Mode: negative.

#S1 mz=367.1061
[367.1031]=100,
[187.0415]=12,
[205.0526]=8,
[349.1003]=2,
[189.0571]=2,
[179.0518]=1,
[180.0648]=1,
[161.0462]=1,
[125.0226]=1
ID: Precursor loses C6H10O5 to 205.0526, C6H12O6 to 187.0415. Formula candidates: C14H25O7P2- (100% of fragment height). Retention 382 s.

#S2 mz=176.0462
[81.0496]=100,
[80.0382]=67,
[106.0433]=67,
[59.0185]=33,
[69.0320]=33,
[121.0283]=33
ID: Best ion formula, uncertain: C6H7N3NaO2-. This ion alone may not settle the call. Some main peaks are unassigned, so the spectrum may be mixed. Retention 385 s.

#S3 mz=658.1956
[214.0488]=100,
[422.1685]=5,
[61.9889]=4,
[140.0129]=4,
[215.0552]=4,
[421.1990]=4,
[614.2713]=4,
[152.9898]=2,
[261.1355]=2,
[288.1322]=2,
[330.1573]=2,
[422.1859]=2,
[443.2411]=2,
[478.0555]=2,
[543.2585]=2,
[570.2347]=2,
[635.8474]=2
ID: Formula candidates: C35H32NO12- (83% of fragment height); C28H36NO17- (83% of fragment height). Retention 386 s.

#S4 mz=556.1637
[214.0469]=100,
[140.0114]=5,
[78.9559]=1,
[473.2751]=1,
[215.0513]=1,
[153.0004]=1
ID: Formula candidates: C28H30NO9S- (86% of fragment height). Retention 383 s.

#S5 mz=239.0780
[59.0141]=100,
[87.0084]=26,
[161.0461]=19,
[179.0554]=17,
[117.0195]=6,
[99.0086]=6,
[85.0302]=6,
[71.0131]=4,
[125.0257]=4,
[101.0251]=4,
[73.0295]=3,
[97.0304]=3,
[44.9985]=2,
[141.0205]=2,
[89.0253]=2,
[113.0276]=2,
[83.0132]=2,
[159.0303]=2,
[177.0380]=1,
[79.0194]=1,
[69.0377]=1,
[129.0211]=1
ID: Likely myo-Inositol, OC1C(O)C(O)C(O)C(O)C1O or a close isomer (C6H12O6, [M+CH3COO]-). Likely class: Organooxygen compounds. Estimated probability 0.71. Retention 379 s.
Chance of each structure for C6H12O6 [M+CH3COO]-: 0.71 myo-Inositol, OC1C(O)C(O)C(O)C(O)C1O | 0.29 something else
Peak formulas, by exact mass: 179.0554: C6H11O6- (C2H4O2 lost) | 161.0461: C6H9O5- (C2H6O3 lost) | 117.0195: C4H5O4- | 99.0086: C4H3O3- | 87.0084: C3H3O3- | 85.0302: C4H5O2- | 71.0131: C3H3O2- | 59.0141: C2H3O2-

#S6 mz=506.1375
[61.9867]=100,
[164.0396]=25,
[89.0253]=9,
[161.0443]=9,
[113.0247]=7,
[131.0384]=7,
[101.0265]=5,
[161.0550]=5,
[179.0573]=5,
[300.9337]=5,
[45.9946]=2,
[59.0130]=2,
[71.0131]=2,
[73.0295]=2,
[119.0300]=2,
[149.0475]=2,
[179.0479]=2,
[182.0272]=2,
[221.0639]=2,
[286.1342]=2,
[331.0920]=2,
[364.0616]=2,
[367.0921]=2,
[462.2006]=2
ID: Small ions: 113.0247 C5H5O3-. Retention 379 s.

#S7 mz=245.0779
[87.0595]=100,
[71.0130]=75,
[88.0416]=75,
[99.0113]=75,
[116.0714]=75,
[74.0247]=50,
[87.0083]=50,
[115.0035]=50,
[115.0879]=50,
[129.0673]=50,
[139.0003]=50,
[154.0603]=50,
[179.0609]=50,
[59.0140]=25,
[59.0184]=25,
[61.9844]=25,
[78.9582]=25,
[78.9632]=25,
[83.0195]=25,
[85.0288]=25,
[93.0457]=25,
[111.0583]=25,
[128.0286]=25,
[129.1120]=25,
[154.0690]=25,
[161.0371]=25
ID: Best ion formula, uncertain: C9H13N2O6-. Estimated probability 0.79. Retention 387 s.
Peak formulas, by exact mass: 161.0371: C8H5N2O2- (CH8O4 lost) | 129.0673: C5H9N2O2- | 116.0714: C5H10NO2- | 115.0879: C5H11N2O- | 115.0035: C4H3O4- | 93.0457: C5H5N2- | 88.0416: C3H6NO2- | 87.0083: C3H3O3- | 85.0288: C4H5O2- | 74.0247: C2H4NO2- | 71.0130: C3H3O2- | 59.0140: C2H3O2-

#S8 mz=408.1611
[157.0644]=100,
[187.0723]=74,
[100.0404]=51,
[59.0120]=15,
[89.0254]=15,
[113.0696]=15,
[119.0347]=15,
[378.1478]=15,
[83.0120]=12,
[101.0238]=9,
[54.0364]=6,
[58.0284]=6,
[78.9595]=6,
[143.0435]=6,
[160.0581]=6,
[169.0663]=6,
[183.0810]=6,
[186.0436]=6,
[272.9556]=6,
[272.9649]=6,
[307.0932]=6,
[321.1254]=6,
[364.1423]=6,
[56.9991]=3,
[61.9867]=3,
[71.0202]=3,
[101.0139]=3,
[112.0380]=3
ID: Precursor loses CH2O to 378.1478. Small ions: 58.0284 C2H4NO-, 54.0364 C3H4N-. Retention 389 s.

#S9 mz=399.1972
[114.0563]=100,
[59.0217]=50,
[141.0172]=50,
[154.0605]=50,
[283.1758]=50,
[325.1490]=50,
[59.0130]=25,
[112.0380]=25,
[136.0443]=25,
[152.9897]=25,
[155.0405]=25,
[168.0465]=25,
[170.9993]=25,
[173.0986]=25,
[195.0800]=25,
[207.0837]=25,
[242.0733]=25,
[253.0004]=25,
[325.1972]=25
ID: Precursor loses C2H2O3 to 325.1972. Small ions: 114.0563 C5H8NO2-, 59.0130 C2H3O2-. Retention 377 s.

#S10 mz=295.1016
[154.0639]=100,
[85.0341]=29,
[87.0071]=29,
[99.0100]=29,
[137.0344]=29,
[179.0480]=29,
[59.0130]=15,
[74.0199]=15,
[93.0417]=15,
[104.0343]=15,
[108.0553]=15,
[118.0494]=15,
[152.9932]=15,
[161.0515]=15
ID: Small ions: 118.0494 C4H8NO3-, 104.0343 C3H6NO3-, 99.0100 C4H3O3-, 87.0071 C3H3O3-, 59.0130 C2H3O2-. Retention 376 s.

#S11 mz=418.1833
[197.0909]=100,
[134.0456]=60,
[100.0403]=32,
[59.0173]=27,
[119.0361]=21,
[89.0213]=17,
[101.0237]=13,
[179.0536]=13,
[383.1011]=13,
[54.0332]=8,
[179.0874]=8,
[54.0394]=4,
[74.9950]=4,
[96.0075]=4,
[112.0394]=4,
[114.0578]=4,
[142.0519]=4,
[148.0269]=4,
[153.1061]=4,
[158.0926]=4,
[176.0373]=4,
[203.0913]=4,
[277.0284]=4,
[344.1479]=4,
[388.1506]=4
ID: Ion C17H28N3O9-, likely [M-H]- of C17H29N3O9; structure open. This scan alone may not settle the call. Estimated probability 0.76. Retention 379 s.
Chance of each structure for C17H29N3O9 [M-H]-: 0.08 CC(=O)NC1C(OC(C)C(N)C(=O)N2CCCC2C(=O)O)OC(CO)C(O)C1O (in silico) | 0.05 CC(=O)NC1C(OC(C)C(NC(=O)C2CCCN2)C(=O)O)OC(CO)C(O)C1O (in silico) | 0.87 something else
Peak formulas, by exact mass: 344.1479: C14H22N3O7- (C3H6O2 lost) | 277.0284: C8H9N2O9- | 203.0913: C9H15O5- | 179.0874: C14H11- | 158.0926: C6H12N3O2- | 142.0519: C6H8NO3- | 134.0456: C4H8NO4- | 119.0361: C4H7O4- | 112.0394: C5H6NO2- | 101.0237: C4H5O3- | 100.0403: C4H6NO2- | 96.0075: C4H2NO2- | 54.0332: C3H4N-

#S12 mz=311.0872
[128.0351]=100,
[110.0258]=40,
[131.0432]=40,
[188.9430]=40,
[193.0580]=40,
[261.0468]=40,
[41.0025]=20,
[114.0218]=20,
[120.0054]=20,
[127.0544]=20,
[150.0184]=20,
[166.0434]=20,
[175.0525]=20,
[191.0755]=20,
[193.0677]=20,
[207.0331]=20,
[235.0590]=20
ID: Best ion formula, uncertain: C13H15N2O7-. This ion alone may not settle the call. Estimated probability 0.57. Retention 376 s.
Peak formulas, by exact mass: 175.0525: C9H7N2O2- | 150.0184: C7H4NO3- | 128.0351: C5H6NO3- | 127.0544: C10H7- | 110.0258: C5H4NO2- | 41.0025: C2HO-

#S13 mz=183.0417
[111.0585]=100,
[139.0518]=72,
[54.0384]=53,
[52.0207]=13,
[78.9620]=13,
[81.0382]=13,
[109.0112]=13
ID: Best ion formula, uncertain: C7H7N2O4-. This scan alone may not settle the call. Some main peaks are unassigned, so the spectrum may be mixed. Retention 377 s.

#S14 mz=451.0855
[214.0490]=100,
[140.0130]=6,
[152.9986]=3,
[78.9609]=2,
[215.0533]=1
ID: Best ion formula, uncertain: C10H26N2NaO12P2-. This ion alone may not settle the call. Estimated probability 0.74. Retention 383 s.

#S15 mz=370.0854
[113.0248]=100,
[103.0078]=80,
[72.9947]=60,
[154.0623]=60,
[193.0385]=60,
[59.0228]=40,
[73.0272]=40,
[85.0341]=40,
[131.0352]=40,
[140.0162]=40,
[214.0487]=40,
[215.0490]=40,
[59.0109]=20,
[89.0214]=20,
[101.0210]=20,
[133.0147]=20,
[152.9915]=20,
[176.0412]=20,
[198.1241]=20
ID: Small ions: 113.0248 C5H5O3-, 72.9947 C2HO3-. Commonly read as 113.0248 (hexuronic acid or hexose fragment), though other structures fit. Retention 389 s.

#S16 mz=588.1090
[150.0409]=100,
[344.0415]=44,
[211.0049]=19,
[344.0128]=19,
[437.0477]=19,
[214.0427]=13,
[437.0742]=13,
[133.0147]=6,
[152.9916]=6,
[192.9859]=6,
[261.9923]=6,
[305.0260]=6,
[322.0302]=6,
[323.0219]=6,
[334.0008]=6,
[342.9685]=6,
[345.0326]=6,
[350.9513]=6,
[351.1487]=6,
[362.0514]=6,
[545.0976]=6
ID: Formula candidates: C18H27N3O17P- (100% of fragment height). Retention 384 s.

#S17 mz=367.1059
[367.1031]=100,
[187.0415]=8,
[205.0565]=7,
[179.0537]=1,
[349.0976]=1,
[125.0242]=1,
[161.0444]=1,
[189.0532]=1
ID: Ion formula C17H19O9-; adduct and structure open. This scan alone may not settle the call. Retention 378 s.

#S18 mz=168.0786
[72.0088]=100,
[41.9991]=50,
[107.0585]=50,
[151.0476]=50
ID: [M-H]- of C7H11N3O2; best candidate, uncertain: 1-Methyl-L-histidine, Cn1cnc(CC(N)C(=O)O)c1. Estimated probability 0.56. Retention 380 s.
Chance of each structure for C7H11N3O2 [M-H]-: 0.56 1-Methyl-L-histidine, Cn1cnc(CC(N)C(=O)O)c1 | 0.21 3-methylhistidine, Cn1cncc1CC(N)C(=O)O | 0.05 2-amino-3-(4-methylimidazol-4-yl)propanoic acid, CC1(CC(N)C(=O)O)C=NC=N1 | 0.03 2-amino-3-(1,2-dihydropyrazin-6-yl)propanoic acid, NC(CC1=CN=CCN1)C(=O)O | 0.15 something else
Peak formulas, by exact mass: 72.0088: C2H2NO2- (C5H8N2 lost) | 41.9991: CNO-

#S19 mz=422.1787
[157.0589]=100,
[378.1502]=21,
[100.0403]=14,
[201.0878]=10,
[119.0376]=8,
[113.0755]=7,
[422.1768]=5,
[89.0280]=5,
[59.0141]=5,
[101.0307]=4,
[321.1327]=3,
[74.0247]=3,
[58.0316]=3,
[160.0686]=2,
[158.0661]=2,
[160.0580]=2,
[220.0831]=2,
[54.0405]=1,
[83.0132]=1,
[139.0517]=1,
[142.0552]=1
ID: Ion C16H28N3O10-, likely [M-H]- of C16H29N3O10; structure open. Retention 378 s.

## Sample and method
Organism or sample type: Homo sapiens
Instrument: ABI Sciex 6600 TripleTOF
Study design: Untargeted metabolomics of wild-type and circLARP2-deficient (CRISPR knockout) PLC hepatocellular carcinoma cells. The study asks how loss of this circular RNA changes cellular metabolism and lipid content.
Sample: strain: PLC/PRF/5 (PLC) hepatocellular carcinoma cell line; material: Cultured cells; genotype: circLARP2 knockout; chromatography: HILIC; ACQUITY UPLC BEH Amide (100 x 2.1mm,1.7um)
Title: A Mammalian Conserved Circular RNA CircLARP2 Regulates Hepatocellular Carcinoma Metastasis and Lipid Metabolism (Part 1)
